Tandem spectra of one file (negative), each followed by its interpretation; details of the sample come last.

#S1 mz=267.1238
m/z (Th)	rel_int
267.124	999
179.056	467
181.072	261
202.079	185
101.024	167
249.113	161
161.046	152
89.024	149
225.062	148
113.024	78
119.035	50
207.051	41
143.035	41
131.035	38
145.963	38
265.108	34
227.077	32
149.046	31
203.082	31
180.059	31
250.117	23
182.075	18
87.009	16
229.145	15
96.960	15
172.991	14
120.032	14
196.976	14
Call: Tentative composition C14H19O5-.

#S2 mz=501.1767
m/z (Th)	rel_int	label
455.171	999	C25H27O8-
202.079	477
Call: The ion is C26H29O10-. Confidence 1.00.

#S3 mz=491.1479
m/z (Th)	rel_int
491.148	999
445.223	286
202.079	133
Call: The ion is C25H28ClO8-. Another ion of the same compound would help confirm this.

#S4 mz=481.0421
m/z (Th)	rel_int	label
481.042	999	C24H17O7S2- precursor
108.022	240	C6H4O2-•
324.046	162	C18H12O4S-•
356.035	153	C18H12O6S-•
123.009	124
202.079	92
248.014	84	C12H8O4S-•
296.051	82	C17H12O3S-•
323.038	79	C18H11O4S-
327.033	57	C17H11O5S-
155.989	51	C6H4O3S-•
232.089	50	C17H12O-•
249.022	45	C12H9O4S-
79.957	45
63.962	39
260.084	34	C18H12O2-•
184.053	33	C12H8O2-•
259.077	22	C18H11O2-
199.039	21
156.996	19	C6H5O3S-
171.045	18	C11H7O2-
Call: Tentatively O=S(=O)(c1ccc(O)cc1)c1ccc(Oc2ccc(S(=O)(=O)c3ccc(O)cc3)cc2)cc1 (C24H18O7S2, [M-H]-). Likely class: Benzene and substituted derivatives. Confidence 0.54.
Ranked candidates for C24H18O7S2 [M-H]-: 54% O=S(=O)(c1ccc(O)cc1)c1ccc(Oc2ccc(S(=O)(=O)c3ccc(O)cc3)cc2)cc1 | 4% O=S(=O)(c1ccc(Oc2ccc(S(=O)(=O)c3ccccc3O)cc2)cc1)c1ccccc1O | 42% other

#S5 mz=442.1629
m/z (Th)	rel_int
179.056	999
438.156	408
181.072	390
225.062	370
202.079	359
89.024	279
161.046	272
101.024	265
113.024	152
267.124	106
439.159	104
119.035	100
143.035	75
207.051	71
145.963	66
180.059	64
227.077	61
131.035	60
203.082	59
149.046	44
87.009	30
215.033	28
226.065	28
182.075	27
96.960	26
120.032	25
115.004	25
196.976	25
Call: Small ions: 161.046 C6H9O5-, 143.035 C6H7O4-, 131.035 C5H7O4-, 119.035 C4H7O4-, 113.024 C5H5O3-, 101.024 C4H5O3-, 89.024 C3H5O3-. Possible markers: 161.046 (hexose fragment), 113.024 (hexuronic acid or hexose fragment), 89.024 (lactate).

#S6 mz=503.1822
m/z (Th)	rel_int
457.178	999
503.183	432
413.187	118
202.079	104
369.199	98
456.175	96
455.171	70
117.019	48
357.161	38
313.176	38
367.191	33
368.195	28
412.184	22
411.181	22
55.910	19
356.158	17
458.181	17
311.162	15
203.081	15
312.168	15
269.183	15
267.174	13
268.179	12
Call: Tentative composition C26H29O10-. The selected precursor is its M+2 isotope peak.

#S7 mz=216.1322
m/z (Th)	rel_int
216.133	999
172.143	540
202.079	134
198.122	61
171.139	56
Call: The ion is C11H19O4-. The selected precursor is its M+1 isotope peak.

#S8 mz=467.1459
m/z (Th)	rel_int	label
467.147	999	C24H23N2O8- precursor
347.142	326
408.133	211	C22H20N2O6-•
390.123	171	C22H18N2O5-•
391.130	171	C22H19N2O5-
202.079	138
321.052	111	C17H9N2O5-
306.029	95
188.072	83	C11H10NO2-
202.051	57	C11H8NO3-
405.146	51	C23H21N2O5-
349.120	49	C20H17N2O4-
452.123	45	C23H20N2O8-•
51.906	45
189.043	41	C10H7NO3-•
373.120	34	C22H17N2O4-
423.157	33	C23H23N2O6-
217.075	31
375.098	30	C21H15N2O5-
242.046	28	C13H8NO4-
317.094	25	C19H13N2O3-
190.088	25	C11H12NO2-
Call: Tentative composition C24H23N2O8-. Confidence 0.81.
Ranked candidates for C24H24N2O8 [M-H]-: 26% 4,5-bis(3,4-dimethoxyanilino)phthalic acid, COc1ccc(Nc2cc(C(=O)O)c(C(=O)O)cc2Nc2ccc(OC)c(OC)c2)cc1OC | 8% 4,5-bis(2,4-dimethoxyanilino)phthalic acid, COc1ccc(Nc2cc(C(=O)O)c(C(=O)O)cc2Nc2ccc(OC)cc2OC)c(OC)c1 | 66% other

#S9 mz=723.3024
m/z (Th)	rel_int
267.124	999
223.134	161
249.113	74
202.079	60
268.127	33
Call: Formula candidates: C39H47O13-, score 0.71. If right, neutral C39H48O13, [M-H]-. If C39H47O13-: peaks explained: 267.124 C14H19O5-, 249.113 C14H17O4-, 223.134 C13H19O3-.

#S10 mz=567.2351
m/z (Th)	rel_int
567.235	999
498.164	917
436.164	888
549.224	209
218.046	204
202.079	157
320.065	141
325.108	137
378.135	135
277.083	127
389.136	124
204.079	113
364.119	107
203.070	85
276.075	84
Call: Neutral losses: H2O to 549.224. Formula candidates: C30H35N2O9-, score 0.89. If right, neutral C30H36N2O9, [M-H]-. If C30H35N2O9-: assigned ions: 549.224 C30H33N2O8-, 389.136 C19H21N2O7-, 378.135 C22H20NO5-, 364.119 C21H18NO5-, 325.108 C19H17O5-, 277.083 C13H13N2O5-, 218.046 C11H8NO4-.

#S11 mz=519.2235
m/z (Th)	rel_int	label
61.988	999
473.218	734	C26H33O8-
431.207	397	C24H31O7-
202.079	154
Call: The ion is C27H35O10-. Another ion of the same compound would help confirm this. Confidence 0.98.

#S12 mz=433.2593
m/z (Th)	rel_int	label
433.260	999	C25H37O6- precursor
194.059	908	C10H10O4-•
150.069	508	C9H10O2-•
389.270	130	C24H37O4-
202.079	80
Call: Tentative composition C25H37O6-. Likely class: Prenol lipids. Confidence 0.68.

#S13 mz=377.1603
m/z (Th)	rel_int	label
377.161	999	C20H25O7- precursor
333.171	94	C19H25O5-
202.079	68
Call: C20H25O7-; most likely C20H26O7 as [M-H]-. No structure assigned. This scan alone may not settle the call. Confidence 0.85.

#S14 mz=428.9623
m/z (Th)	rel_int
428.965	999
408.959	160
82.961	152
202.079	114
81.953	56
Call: Reads as inorganic or metal-containing ion. Confidence 0.80.

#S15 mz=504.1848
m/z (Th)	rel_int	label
458.180	999	C20H24N7O6-
504.185	571	C21H26N7O8- precursor
202.079	209
457.178	146
456.175	144
414.191	103	C19H24N7O4-
370.202	72
368.195	52
Call: Tentative composition C21H26N7O8-. Confidence 0.63.

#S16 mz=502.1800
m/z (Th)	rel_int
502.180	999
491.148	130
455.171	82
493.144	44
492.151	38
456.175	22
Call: The ion is C26H29O10-. The selected precursor is its M+1 isotope peak.

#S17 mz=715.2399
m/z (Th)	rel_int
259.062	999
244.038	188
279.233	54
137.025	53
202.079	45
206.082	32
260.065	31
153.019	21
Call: Formula candidates: C27H43N2O20-, score 0.23.

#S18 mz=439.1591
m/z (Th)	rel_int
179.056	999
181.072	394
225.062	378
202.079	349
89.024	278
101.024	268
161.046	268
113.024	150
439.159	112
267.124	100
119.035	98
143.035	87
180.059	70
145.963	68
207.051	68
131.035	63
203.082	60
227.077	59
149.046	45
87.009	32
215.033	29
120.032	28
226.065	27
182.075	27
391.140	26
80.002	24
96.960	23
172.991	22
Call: C24H24NO7-; most likely C24H25NO7 as [M-H]-. No structure assigned. The selected precursor is its M+1 isotope peak. Confidence 0.84.

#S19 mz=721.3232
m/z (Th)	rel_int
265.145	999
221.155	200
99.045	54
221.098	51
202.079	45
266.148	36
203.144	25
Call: Formula candidates: C40H49O12-, score 0.82. If right, neutral C40H50O12, [M-H]-. If C40H49O12-: main product ions: 265.145 C15H21O4-, 221.155 C14H21O2-, 221.098 C16H13O-, 99.045 C5H7O2-.
